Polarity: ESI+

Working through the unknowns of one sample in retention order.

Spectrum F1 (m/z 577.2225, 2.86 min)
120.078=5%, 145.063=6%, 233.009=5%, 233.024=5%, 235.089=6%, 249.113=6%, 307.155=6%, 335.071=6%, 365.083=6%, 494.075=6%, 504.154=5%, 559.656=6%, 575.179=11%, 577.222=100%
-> Best ion formula, uncertain: C27H38NaO12+. This scan alone may not settle the call.

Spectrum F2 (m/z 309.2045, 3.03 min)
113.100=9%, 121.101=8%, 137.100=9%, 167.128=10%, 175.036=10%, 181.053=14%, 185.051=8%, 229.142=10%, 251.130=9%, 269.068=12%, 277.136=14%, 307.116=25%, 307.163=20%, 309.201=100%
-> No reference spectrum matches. No formula scored well. Small ions: 121.101 C9H13+.

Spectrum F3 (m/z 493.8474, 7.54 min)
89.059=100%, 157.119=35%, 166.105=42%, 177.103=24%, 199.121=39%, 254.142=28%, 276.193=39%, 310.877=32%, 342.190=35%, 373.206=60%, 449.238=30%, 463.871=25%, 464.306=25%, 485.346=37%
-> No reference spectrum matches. No formula scored well. Small ions: 89.059 C4H9O2+. Often a marker: 89.059 (polyethylene glycol unit); isomers are possible.

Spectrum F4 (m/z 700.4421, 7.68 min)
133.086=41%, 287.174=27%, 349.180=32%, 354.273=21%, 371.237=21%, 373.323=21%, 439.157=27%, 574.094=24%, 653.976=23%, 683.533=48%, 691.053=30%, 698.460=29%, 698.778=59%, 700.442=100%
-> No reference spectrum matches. No formula scored well. Small ions: 133.086 C6H13O3+. Often a marker: 133.086 (polyethylene glycol unit); isomers are possible.
